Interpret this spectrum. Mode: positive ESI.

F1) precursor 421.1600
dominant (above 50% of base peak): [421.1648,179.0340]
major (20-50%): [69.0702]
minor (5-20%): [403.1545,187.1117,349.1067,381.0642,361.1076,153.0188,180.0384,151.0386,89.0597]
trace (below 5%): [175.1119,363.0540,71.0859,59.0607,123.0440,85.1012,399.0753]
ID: Small ions: 89.0597 C4H9O2+, 69.0702 C5H9+. Formula candidates: C20H25N2O8+ (score 0.35, explains 65%). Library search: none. It comes off at 13.4 min.

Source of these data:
Mass spectrometer: Q-Exactive plus
Sample: method: MS1 resolution 17K, TOP8; dose: concentration level 1; run type: standard; material: NIH standard mixture
Study: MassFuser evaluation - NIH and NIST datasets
